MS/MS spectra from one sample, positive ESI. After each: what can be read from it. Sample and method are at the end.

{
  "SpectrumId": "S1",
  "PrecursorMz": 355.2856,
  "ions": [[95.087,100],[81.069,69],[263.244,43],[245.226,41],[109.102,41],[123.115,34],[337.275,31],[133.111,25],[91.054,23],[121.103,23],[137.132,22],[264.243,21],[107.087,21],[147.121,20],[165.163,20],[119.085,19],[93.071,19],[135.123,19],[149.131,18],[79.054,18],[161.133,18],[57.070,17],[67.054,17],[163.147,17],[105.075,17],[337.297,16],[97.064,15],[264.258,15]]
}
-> Composition C21H39O4+; not identified further. Retention time: 9.6 min.

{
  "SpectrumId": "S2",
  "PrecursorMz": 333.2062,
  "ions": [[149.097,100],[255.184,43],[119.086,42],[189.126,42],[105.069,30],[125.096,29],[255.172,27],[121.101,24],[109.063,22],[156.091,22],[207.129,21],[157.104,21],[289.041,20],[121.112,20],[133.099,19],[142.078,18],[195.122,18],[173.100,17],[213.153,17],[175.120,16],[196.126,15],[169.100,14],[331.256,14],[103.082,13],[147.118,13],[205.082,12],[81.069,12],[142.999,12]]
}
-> Ion formula probably C20H29O4+. Some main peaks are unassigned, so the spectrum may be mixed. Retention time: 8.8 min.

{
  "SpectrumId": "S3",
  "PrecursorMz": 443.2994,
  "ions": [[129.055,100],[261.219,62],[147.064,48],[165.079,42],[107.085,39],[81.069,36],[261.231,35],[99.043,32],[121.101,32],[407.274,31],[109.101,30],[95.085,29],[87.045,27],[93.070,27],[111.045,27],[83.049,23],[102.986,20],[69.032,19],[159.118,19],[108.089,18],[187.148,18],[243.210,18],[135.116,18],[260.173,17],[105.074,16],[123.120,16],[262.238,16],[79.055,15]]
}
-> Fragments with one fitting formula: 135.116 C10H15+, 121.101 C9H13+, 111.045 C6H7O2+, 109.101 C8H13+, 107.085 C8H11+, 95.085 C7H11+, 93.070 C7H9+, 87.045 C4H7O2+. Retention time: 9.4 min.

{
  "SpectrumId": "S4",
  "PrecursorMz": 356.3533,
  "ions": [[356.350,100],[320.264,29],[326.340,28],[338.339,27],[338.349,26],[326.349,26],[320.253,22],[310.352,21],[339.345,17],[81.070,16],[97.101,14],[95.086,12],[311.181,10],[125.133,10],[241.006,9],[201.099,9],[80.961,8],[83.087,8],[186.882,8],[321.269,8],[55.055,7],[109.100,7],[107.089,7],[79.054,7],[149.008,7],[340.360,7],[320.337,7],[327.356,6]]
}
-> Composition C22H46NO2+; not identified further. This scan alone may not settle the call. Retention time: 9.7 min.

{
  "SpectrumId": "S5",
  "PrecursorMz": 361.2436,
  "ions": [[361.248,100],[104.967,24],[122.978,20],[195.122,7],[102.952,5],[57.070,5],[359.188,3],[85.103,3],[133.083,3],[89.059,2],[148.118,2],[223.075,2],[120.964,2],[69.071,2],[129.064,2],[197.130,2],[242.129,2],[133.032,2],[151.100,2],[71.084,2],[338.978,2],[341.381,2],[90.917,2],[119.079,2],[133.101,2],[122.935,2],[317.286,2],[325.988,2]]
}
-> Fragments with one fitting formula: 133.101 C10H13+, 89.059 C4H9O2+, 69.071 C5H9+, 57.070 C4H9+. Retention time: 10.0 min.

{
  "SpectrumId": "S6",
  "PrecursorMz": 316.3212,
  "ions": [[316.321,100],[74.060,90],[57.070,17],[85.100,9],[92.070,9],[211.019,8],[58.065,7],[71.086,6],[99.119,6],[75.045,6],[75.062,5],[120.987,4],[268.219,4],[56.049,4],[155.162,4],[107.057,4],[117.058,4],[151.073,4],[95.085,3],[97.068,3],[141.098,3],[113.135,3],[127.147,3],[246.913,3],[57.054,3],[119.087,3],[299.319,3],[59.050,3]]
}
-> Ion formula probably C19H42NO2+. This scan alone may not settle the call. Retention time: 9.1 min.
Possible structures (probability): 1-O-hexadecyl-2-amino-glycerol, CCCCCCCCCCCCCCCCOCC(N)CO as [M+H]+ 11%; FA 19:0, CCCCCCCCCCCCCCCCCCC(=O)O as [M+NH4]+ 3%; none of these 86%
Peak formulas, by exact mass: 56.049 C3H6N+; 57.070 C4H9+; 58.065 C3H8N+; 71.086 C5H11+; 74.060 C3H8NO+; 75.045 C3H7O2+; 316.321 C19H42NO2+ (precursor)

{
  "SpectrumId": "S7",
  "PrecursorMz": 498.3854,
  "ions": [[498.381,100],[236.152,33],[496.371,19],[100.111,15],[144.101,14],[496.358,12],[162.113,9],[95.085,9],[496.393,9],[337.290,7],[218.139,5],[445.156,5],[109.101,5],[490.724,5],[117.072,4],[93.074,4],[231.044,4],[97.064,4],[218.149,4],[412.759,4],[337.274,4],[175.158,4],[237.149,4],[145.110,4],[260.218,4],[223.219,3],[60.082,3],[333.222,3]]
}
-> Fragments with one fitting formula: 109.101 C8H13+, 95.085 C7H11+. Retention time: 9.0 min.

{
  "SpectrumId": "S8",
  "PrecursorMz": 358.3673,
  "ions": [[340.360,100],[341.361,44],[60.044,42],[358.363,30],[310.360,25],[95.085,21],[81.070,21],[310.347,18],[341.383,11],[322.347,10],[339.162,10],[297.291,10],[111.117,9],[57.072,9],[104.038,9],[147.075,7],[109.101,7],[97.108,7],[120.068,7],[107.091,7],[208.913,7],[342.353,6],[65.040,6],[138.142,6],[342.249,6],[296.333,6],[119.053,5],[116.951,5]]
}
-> Ion formula probably C22H48NO2+. Retention time: 9.5 min.

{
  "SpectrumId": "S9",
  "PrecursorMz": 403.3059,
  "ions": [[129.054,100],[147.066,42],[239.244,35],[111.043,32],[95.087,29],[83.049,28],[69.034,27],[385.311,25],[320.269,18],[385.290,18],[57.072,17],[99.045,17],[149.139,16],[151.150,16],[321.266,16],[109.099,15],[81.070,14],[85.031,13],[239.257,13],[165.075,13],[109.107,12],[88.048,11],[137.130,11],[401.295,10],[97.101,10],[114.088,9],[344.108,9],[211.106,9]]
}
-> Ion formula probably C22H43O6+. Retention time: 9.8 min.

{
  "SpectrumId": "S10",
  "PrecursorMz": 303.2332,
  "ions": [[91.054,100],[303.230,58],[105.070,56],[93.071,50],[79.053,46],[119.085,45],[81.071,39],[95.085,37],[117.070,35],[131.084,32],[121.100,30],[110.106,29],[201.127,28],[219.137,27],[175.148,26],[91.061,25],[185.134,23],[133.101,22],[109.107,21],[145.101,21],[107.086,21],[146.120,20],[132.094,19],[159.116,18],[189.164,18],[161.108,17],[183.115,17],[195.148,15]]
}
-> Fragments with one fitting formula: 145.101 C11H13+, 133.101 C10H13+, 119.085 C9H11+, 117.070 C9H9+, 107.086 C8H11+, 105.070 C8H9+, 95.085 C7H11+, 91.054 C7H7+. Retention time: 9.8 min.

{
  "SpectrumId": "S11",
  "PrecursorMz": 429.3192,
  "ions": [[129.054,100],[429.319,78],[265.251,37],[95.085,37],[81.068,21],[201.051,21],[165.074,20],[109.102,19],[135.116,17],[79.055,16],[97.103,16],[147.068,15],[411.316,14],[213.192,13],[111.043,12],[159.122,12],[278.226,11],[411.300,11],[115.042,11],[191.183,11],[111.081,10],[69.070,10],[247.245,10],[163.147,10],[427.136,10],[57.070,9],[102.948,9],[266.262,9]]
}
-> Ion formula probably C24H45O6+. Retention time: 10.0 min.

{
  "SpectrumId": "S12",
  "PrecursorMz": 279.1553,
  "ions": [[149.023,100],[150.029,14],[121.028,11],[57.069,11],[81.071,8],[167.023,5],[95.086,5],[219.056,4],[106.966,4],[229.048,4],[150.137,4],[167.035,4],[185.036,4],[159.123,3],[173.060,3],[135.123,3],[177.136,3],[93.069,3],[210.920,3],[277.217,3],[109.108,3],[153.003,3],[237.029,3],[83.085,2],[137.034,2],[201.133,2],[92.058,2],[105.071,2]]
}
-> Ion formula probably C14H24NaO4+. This scan alone may not settle the call. Retention time: 9.9 min.

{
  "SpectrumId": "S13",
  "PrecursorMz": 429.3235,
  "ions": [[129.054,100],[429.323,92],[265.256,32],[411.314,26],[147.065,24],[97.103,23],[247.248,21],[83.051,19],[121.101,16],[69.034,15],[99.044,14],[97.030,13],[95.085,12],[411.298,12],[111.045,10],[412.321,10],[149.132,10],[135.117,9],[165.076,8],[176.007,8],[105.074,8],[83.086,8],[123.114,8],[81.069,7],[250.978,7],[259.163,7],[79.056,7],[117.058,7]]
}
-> Losses from the precursor: H2O to 411.314. Fragments with one fitting formula: 149.132 C11H17+, 135.117 C10H15+, 121.101 C9H13+, 111.045 C6H7O2+, 99.044 C5H7O2+, 95.085 C7H11+, 83.086 C6H11+. Retention time: 10.0 min.

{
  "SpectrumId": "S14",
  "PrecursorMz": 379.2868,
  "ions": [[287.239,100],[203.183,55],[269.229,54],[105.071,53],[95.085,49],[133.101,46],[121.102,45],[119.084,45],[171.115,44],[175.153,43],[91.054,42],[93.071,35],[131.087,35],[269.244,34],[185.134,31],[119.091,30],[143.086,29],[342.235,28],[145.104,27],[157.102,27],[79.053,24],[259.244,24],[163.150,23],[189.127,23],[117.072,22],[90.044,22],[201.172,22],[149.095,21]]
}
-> Fragments with one fitting formula: 157.102 C12H13+, 143.086 C11H11+, 133.101 C10H13+, 121.102 C9H13+, 105.071 C8H9+, 95.085 C7H11+, 93.071 C7H9+, 91.054 C7H7+, 79.053 C6H7+. Retention time: 9.6 min.

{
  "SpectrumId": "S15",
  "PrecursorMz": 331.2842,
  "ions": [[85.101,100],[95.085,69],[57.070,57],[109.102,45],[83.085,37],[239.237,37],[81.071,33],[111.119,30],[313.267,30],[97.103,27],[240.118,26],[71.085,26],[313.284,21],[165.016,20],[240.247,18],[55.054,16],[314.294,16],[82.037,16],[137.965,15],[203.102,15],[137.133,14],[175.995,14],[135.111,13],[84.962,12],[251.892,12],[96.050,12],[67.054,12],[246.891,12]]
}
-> Tentatively the lipid MG 16:0 (C19H38O4, [M+H]+). Retention time: 9.3 min.
Peak formulas, by exact mass: 55.054 C4H7+; 57.070 C4H9+; 67.054 C5H7+; 71.085 C5H11+; 81.071 C6H9+; 83.085 C6H11+; 85.101 C6H13+; 95.085 C7H11+; 109.102 C8H13+; 137.133 C10H17+ loss of C9H22O4; 239.237 C16H31O+ loss of C3H8O3

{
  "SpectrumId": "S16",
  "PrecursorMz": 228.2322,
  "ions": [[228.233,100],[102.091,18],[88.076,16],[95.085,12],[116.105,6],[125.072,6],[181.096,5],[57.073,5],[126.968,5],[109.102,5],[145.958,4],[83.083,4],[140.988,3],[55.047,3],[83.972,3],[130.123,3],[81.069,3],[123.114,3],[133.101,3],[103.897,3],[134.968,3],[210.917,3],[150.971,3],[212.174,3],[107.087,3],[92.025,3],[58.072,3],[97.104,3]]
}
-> Tentatively Tetradecanamide, CCCCCCCCCCCCCC(N)=O or a related isomer (C14H29NO, [M+H]+). Retention time: 9.9 min.

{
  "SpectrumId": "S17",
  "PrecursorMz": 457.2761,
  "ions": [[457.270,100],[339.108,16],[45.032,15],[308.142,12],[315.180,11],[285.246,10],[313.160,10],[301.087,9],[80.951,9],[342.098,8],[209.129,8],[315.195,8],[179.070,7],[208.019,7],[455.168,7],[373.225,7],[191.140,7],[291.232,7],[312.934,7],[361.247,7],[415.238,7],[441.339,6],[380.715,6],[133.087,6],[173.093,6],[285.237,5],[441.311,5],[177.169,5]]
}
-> Unassigned. Retention time: 10.1 min.

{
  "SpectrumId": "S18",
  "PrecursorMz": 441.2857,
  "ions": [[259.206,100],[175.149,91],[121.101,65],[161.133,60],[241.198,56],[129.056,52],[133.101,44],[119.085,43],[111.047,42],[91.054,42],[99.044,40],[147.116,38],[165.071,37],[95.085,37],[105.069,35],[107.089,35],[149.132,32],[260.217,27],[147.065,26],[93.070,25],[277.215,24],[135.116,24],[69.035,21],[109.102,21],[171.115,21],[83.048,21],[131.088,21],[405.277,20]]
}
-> Tentatively the lipid FA 18:4 ester of mannitol (C24H40O7, [M+H]+). Retention time: 9.2 min.
Peak formulas, by exact mass: 83.048 C5H7O+; 91.054 C7H7+; 93.070 C7H9+; 95.085 C7H11+; 99.044 C5H7O2+; 105.069 C8H9+; 109.102 C8H13+; 119.085 C9H11+; 121.101 C9H13+; 133.101 C10H13+; 147.065 C6H11O4+; 147.116 C11H15+; 149.132 C11H17+; 161.133 C12H17+; 259.206 C18H27O+ loss of C6H14O6; 277.215 C18H29O2+ loss of C6H12O5

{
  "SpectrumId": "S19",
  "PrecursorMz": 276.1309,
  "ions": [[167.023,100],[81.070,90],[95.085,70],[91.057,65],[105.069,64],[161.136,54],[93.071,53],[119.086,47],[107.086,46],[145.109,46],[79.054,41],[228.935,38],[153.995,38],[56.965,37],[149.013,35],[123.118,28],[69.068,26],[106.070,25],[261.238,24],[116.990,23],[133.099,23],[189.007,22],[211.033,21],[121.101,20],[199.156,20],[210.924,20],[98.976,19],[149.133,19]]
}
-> Fragments with one fitting formula: 121.101 C9H13+, 119.086 C9H11+, 107.086 C8H11+, 95.085 C7H11+, 93.071 C7H9+, 81.070 C6H9+, 79.054 C6H7+. Retention time: 9.2 min.

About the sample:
Species: Dictyotales
Instrument: UHPLC-ESI-MS qTof
Preparation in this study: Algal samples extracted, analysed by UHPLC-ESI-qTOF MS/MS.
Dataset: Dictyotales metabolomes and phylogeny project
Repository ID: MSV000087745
